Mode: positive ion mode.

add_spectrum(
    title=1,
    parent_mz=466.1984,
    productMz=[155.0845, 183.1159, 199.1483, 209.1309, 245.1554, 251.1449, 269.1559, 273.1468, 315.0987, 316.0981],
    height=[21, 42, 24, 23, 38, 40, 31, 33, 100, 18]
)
By mass alone: 155.0845 C12H11+. No confident formula. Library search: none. It comes off at 4.5 min.

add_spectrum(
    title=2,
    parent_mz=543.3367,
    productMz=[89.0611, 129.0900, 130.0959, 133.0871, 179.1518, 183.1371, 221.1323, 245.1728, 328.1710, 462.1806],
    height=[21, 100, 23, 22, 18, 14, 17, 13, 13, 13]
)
Ion formula probably C25H51O12+. It comes off at 4.1 min.

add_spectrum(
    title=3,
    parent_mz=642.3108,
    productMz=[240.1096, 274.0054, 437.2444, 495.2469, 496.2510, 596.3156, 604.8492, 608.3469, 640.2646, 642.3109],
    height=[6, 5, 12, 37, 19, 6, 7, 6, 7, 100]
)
Neutral losses: C6H10O4 to 496.2510. No confident formula. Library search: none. It comes off at 3.7 min.

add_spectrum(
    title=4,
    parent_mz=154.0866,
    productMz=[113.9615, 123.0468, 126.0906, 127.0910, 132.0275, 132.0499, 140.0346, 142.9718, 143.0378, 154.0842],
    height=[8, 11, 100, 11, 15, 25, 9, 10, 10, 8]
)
Neutral losses: CO to 126.0906. C8H12NO2+; most likely C8H11NO2 as [M+H]+. No structure assigned. A better scan would help confirm this. It comes off at 2.2 min.

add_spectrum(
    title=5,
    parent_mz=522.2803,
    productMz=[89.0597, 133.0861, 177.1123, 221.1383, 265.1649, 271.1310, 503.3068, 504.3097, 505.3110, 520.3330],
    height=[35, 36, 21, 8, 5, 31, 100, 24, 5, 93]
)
By mass alone: 133.0861 C6H13O3+, 89.0597 C4H9O2+. No confident formula. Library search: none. It comes off at 3.0 min.

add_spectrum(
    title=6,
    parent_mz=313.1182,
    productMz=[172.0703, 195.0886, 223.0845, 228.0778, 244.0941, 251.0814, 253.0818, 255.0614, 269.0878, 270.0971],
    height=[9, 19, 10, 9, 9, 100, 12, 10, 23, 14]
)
Ion formula probably C17H17N2O4+. It comes off at 3.8 min.

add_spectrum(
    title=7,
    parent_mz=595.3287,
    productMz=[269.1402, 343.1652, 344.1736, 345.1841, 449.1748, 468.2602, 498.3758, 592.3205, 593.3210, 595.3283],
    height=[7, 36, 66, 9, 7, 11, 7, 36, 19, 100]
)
No confident formula. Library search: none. It comes off at 3.9 min.

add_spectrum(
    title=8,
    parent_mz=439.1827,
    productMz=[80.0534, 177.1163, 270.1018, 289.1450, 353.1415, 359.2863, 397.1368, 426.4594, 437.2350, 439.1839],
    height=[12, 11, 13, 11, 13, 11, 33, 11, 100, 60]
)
Neutral losses: C3H6 to 397.1368. Ion formula probably C25H25F2N2O3+. It comes off at 4.1 min.

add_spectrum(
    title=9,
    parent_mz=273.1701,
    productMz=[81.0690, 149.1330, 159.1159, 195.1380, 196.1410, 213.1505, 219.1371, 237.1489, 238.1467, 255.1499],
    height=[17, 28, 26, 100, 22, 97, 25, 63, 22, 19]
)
Neutral losses: 2 H2O to 237.1489, 3 H2O to 219.1371. Ion formula probably C14H25O5+. It comes off at 4.1 min.

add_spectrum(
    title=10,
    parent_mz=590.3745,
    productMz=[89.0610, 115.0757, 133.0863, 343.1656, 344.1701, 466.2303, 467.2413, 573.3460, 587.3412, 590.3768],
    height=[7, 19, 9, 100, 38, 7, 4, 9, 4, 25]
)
By mass alone: 133.0863 C6H13O3+, 115.0757 C6H11O2+. No confident formula. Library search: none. It comes off at 3.9 min.

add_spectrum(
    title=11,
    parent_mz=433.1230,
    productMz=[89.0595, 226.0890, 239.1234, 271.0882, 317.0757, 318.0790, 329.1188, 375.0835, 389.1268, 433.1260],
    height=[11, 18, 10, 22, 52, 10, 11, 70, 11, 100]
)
By mass alone: 89.0595 C4H9O2+. No confident formula. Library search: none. It comes off at 3.9 min.

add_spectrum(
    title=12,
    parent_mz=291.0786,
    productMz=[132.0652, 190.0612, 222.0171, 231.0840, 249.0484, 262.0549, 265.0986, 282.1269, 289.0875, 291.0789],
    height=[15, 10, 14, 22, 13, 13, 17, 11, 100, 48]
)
By mass alone: 132.0652 C5H10NO3+. No confident formula. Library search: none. It comes off at 2.3 min.

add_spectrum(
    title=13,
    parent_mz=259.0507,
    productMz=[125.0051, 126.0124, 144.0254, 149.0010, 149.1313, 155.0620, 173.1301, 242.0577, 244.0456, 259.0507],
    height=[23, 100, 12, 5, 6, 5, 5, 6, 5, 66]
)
C8H11N4O4S+; most likely C8H10N4O4S as [M+H]+. No structure assigned. It comes off at 1.1 min.
Ranked candidates for C8H10N4O4S [M+H]+: CON=C(C(=O)NCC(=O)O)c1csc(N)n1 (in silico): 0.19; something else: 0.81

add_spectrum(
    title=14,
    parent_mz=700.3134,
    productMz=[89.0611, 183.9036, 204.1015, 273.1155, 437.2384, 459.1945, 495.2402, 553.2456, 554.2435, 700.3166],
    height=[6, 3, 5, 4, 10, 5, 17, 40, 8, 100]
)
Tentative formulas, best first: C40H46NO10+ (score 0.17, explains 68%). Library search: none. It comes off at 3.8 min.

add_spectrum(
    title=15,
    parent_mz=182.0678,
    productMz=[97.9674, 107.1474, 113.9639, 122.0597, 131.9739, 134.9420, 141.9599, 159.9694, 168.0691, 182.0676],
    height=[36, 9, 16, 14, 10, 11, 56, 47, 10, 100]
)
Ion formula probably C6H8N5O2+. A better scan would help confirm this. Much of the strong signal is not assigned to this ion. It comes off at 1.2 min.

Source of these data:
Sample origin: Homo sapiens
Mass spectrometer: maXis
Preparation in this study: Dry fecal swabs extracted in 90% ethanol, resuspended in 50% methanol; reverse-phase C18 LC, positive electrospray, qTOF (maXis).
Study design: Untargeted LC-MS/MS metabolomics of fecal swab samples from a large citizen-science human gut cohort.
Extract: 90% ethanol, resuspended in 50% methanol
Clinical group: unhealthy (not otherwise specified)
Material: feces
Study: AmericanGut3K dataset
Repository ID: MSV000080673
